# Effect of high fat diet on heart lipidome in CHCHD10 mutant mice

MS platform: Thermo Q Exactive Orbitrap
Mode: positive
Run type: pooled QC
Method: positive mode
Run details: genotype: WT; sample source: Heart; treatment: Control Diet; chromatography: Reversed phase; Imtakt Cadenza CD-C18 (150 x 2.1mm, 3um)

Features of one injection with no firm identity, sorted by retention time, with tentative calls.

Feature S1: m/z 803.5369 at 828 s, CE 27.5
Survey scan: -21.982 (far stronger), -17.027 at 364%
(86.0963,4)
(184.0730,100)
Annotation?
The ion is C44H78NNaO8P+. What was isolated is the M+1 isotope of that ion. Confidence 0.97.

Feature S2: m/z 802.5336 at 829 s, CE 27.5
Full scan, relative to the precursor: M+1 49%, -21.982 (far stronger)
(67.0543,5) C5H7+
(81.0697,5) C6H9+
(86.0963,36) C5H12N+
(95.0852,4) C7H11+
(146.9815,100) C2H5NaO4P+
(184.0730,76)
(597.4875,16) C39H65O4+
(599.5013,5)
(619.4674,63)
(743.4642,8)
What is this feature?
The ion is C44H78NNaO8P+. Class: Glycerophospholipids. Confidence 0.97.

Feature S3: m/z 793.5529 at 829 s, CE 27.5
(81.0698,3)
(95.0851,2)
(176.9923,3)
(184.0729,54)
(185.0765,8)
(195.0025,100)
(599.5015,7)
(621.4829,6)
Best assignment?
Ion formula probably C45H79NO8P+. What was isolated is the M+1 isotope of that ion. The spectrum may be mixed.

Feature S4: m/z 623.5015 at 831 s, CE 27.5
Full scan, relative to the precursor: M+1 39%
(57.0702,77) C4H9+
(67.0543,58) C5H7+
(71.0855,81) C5H11+
(79.0541,51) C6H7+
(81.0698,72) C6H9+
(85.1011,63) C6H13+
(91.0541,70) C7H7+
(93.0698,58) C7H9+
(95.0854,100) C7H11+
(109.1011,52) C8H13+
Annotation?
Ion formula probably C41H67O4+.

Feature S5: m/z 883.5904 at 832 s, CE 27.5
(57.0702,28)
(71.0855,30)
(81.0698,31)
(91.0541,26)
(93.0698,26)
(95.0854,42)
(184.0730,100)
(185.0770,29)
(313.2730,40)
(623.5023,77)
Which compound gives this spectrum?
Low-mass fragments fit 95.0854 C7H11+, 93.0698 C7H9+, 91.0541 C7H7+, 81.0698 C6H9+, 71.0855 C5H11+, 57.0702 C4H9+. Often a marker: 91.0541 (benzyl or tropylium); isomers are possible. No confident formula. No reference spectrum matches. The spectrum may be mixed.

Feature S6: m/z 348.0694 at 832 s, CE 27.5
(113.0594,3)
(136.0616,100) C5H6N5+
(169.0849,3)
Annotation?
[M+H]+ of C10H14N5O7P; a weak lead is adenosine 5'-monophosphate, Nc1ncnc2c1ncn2C1OC(COP(=O)(O)O)C(O)C1O or something close to it. Confidence 0.66.
Candidates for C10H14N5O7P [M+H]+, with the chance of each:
adenosine 5'-monophosphate, Nc1ncnc2c1ncn2C1OC(COP(=O)(O)O)C(O)C1O (0.49)
2'-Adenylic acid, Nc1ncnc2c1ncn2C1OC(CO)C(O)C1OP(=O)(O)O (0.08)
3'-AMP, Nc1ncnc2c1ncn2C1OC(CO)C(OP(=O)(O)O)C1O (0.06)
something else (0.37)

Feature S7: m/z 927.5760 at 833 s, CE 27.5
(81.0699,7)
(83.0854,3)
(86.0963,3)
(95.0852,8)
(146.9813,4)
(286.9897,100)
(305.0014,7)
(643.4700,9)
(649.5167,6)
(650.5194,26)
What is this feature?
The ion is C49H85NO13P+. Class: Glycerophospholipids. What was isolated is the M+1 isotope of that ion. Confidence 0.96. The spectrum may be mixed.

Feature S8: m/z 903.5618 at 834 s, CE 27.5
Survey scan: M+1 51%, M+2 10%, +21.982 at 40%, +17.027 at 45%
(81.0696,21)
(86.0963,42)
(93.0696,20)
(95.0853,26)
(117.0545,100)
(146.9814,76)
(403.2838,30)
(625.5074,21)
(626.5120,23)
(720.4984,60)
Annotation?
Low-mass fragments fit 117.0545 C5H9O3+, 95.0853 C7H11+, 93.0696 C7H9+, 86.0963 C5H12N+, 81.0696 C6H9+. No confident formula. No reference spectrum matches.

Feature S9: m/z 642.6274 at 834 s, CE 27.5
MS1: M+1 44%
(73.0116,2)
(89.0596,2)
(117.0547,8)
(131.8674,2)
(297.7182,2)
(308.2953,3) C20H38NO+
(335.3414,20) C22H43N2+
(429.8509,2)
(431.7748,2)
(642.6281,100) precursor
Identity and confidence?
Ion formula probably C42H80N3O+. Confidence 0.59.
Candidates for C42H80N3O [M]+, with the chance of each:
CCCCCCCCC=CCCCCCCCC(=O)NCC[N+]1(CC)CCN=C1CCCCCCCC=CCCCCCCCC (0.11)
something else (0.89)

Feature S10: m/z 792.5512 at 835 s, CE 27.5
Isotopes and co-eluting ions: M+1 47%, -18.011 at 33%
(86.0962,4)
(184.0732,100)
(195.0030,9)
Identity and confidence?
Ion formula probably C45H79NO8P+.

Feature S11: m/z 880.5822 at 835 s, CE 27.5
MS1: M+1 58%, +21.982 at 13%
(86.0963,4) C5H12N+
(184.0730,100)
What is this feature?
Ion formula probably C52H83NO8P+. Confidence 0.74.

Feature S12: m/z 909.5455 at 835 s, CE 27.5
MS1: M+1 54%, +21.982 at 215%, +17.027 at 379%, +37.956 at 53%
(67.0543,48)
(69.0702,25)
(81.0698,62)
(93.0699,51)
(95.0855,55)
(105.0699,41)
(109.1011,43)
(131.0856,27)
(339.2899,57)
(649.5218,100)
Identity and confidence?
Low-mass fragments fit 131.0856 C10H11+, 109.1011 C8H13+, 105.0699 C8H9+, 95.0855 C7H11+, 93.0699 C7H9+, 81.0698 C6H9+, 69.0702 C5H9+, 67.0543 C5H7+. No confident formula. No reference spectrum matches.

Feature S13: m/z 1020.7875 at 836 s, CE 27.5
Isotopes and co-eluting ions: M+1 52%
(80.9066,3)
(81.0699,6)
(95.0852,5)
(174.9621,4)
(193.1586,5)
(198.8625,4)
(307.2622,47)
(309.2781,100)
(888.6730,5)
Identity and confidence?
Low-mass fragments fit 95.0852 C7H11+, 81.0699 C6H9+. No confident formula. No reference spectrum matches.

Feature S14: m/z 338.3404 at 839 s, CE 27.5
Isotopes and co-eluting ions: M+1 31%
(57.0702,35) C4H9+
(69.0700,42) C5H9+
(83.0854,50) C6H11+
(95.0854,45) C7H11+
(97.1011,65) C7H13+
(111.1167,33) C8H15+
(121.1009,30) C9H13+
(303.3040,33) C22H39+ (loss of H2O + NH3)
(321.3150,37) C22H41O+ (loss of NH3)
(338.3408,100) precursor
Which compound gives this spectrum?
Ion C22H44NO+, likely [M+H]+ of C22H43NO; structure open. Class: Fatty Acyls. Confidence 0.95.

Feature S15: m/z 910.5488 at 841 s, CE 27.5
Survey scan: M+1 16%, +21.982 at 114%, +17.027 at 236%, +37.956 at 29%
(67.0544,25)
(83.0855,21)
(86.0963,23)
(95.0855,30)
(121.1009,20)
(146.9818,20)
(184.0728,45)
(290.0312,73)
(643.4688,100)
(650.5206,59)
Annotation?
Low-mass fragments fit 121.1009 C9H13+, 95.0855 C7H11+, 86.0963 C5H12N+, 83.0855 C6H11+, 67.0544 C5H7+. No confident formula. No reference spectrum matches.

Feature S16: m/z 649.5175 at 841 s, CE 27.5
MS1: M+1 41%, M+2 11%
(67.0543,93) C5H7+
(69.0699,80) C5H9+
(79.0541,71) C6H7+
(81.0699,100) C6H9+
(91.0540,71) C7H7+
(93.0700,77) C7H9+
(95.0854,96) C7H11+
(109.1009,62) C8H13+
(119.0852,59) C9H11+
(121.1007,64) C9H13+
What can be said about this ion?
Ion C43H69O4+, likely [M+H-H2O]+ of C43H70O5; structure open. Class: Glycerolipids. Confidence 0.88.

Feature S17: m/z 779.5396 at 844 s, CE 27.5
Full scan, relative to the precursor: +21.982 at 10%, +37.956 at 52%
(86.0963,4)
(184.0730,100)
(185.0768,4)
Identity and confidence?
Likely the lipid PC 36:6 (C44H76NO8P, [M+H]+). What was isolated is the M+1 isotope of that ion. Confidence 0.80.

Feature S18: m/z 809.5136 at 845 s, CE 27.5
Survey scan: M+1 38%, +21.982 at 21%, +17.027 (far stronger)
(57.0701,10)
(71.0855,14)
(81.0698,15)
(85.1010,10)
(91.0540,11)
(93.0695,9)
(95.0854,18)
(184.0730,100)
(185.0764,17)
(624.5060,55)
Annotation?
Likely the lipid PS 38:6 (C44H74NO10P, [M+H]+). What was isolated is the M+1 isotope of that ion. Confidence 0.89.

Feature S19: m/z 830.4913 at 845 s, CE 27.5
(86.0963,5) C5H12N+
(184.0730,100)
Best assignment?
Ion formula probably C44H74NNaO10P+. Another ion of the same compound would help confirm this. Confidence 0.76. The spectrum may be mixed.

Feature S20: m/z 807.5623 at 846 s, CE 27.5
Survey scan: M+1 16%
(86.0962,4) C5H12N+
(184.0730,100)
(185.0766,25)
(186.0774,13)
(623.5052,2)
Which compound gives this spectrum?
Ion formula probably C45H80N2O8P+. Another ion of the same compound would help confirm this. Confidence 0.70.

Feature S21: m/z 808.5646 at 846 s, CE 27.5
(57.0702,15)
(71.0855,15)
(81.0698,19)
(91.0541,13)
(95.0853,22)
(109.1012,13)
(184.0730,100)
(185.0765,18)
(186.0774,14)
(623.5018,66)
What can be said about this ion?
Low-mass fragments fit 109.1012 C8H13+, 95.0853 C7H11+, 91.0541 C7H7+, 81.0698 C6H9+, 71.0855 C5H11+, 57.0702 C4H9+. No confident formula. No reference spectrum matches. The spectrum may be mixed.

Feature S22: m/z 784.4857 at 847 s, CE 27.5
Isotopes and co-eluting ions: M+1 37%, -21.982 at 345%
(86.0962,4) C5H12N+
(120.9658,21)
(164.0078,33) C2H8NNaO4P+
(184.0730,100)
(185.0757,10)
(186.0775,12)
(599.4996,4)
(621.4851,5)
(643.4683,40) C41H64NaO4+
(756.5735,3)
Identity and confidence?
Ion formula probably C43H72NNaO8P+. Confidence 0.68.

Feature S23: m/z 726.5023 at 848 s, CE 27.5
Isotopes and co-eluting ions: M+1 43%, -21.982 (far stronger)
(58.0535,3)
(86.0963,26) C5H12N+
(146.9814,100) C2H5NaO4P+
(176.9780,3)
(184.0729,23)
(422.2271,3)
(521.4551,27)
(543.4365,44) C33H60NaO4+
(667.4236,12)
What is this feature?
Ion C38H74NNaO8P+, likely [M+Na]+ of C38H74NO8P; structure open. Confidence 0.85.

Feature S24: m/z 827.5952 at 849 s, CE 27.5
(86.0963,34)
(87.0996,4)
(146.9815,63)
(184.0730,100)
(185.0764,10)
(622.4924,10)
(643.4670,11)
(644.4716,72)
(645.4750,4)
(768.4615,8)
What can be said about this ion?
Likely the lipid PC 38:4;O (C46H84NO9P, [M+H]+). What was isolated is the M+1 isotope of that ion. Confidence 0.72. The spectrum may be mixed.

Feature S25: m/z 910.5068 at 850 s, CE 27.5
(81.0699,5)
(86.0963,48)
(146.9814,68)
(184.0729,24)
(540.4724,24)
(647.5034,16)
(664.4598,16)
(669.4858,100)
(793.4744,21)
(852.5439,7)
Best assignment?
Low-mass fragments fit 86.0963 C5H12N+, 81.0699 C6H9+. No confident formula. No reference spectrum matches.

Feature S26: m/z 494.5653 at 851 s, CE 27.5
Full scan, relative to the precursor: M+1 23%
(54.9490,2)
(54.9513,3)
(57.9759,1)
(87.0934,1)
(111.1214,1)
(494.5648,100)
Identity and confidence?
Reads as inorganic or metal-containing ion. Confidence 0.65.

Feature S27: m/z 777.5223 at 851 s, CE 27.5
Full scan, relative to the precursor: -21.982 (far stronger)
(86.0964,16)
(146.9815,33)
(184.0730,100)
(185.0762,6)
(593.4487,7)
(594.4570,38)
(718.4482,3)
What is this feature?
The ion is C42H76NNaO8P+. Class: Glycerophospholipids. What was isolated is the M+1 isotope of that ion. Confidence 0.97.

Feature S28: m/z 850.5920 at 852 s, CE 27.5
(86.0963,11) C5H12N+
(91.0574,4)
(184.0730,100)
(285.0086,2)
(299.0622,4)
(355.0696,9)
(359.0281,5)
(502.3276,4) C26H49NO6P+
(503.3302,2)
(550.3327,4)
Best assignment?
Ion C48H85NO9P+, likely [M+H]+ of C48H84NO9P; structure open. Class: Glycerophospholipids. Confidence 0.87. The spectrum may be mixed.

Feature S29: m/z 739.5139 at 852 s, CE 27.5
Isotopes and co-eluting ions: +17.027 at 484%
(51.0519,5)
(86.0963,40) C5H12N+
(96.0430,5)
(104.9337,4)
(162.9555,100) C2H5KO4P+
(184.0731,63)
(185.0762,6)
(376.0457,5)
(604.1711,6)
(680.4433,6)
What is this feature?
Likely the lipid SM 34:2;O2 (C39H77N2O6P, [M+K]+). Another ion of the same compound would help confirm this. Confidence 0.78.

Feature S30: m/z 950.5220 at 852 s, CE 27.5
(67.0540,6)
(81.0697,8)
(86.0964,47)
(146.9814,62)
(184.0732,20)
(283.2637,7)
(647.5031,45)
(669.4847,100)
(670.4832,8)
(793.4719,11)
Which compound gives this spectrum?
Low-mass fragments fit 86.0964 C5H12N+, 81.0697 C6H9+, 67.0540 C5H7+. No confident formula. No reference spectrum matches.

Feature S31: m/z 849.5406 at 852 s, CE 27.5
(67.0542,12) C5H7+
(86.0963,75) C5H12N+
(91.0572,12)
(104.1067,13) C5H14NO+
(184.0731,100)
(355.0694,28) C14H16N2O7P+
(359.0269,12) C12H12N2O9P+
(367.1944,20)
(502.3290,55) C26H49NO6P+
(550.3289,57) C30H49NO6P+
Best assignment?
Ion formula probably C46H78N2O10P+. Another ion of the same compound would help confirm this. Confidence 0.76. The spectrum may be mixed.

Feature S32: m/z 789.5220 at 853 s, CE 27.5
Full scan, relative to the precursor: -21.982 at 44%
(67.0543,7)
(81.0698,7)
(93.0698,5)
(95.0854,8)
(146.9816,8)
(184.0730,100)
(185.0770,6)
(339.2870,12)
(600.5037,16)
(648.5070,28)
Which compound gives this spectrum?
Ion formula probably C45H75NO8P+. Class: Glycerophospholipids. What was isolated is the M+1 isotope of that ion. Confidence 0.89.

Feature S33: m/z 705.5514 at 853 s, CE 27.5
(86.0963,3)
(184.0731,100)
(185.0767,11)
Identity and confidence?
Ion C38H78N2O7P+, likely [M+H]+ of C38H77N2O7P; structure open. Confidence 0.74. The spectrum may be mixed.

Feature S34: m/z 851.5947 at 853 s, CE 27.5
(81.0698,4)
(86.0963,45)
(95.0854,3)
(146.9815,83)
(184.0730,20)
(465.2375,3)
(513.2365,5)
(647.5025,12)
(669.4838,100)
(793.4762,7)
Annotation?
Likely the lipid PC 40:6;O (C48H84NO9P, [M+H]+). What was isolated is the M+1 isotope of that ion. Confidence 0.78.
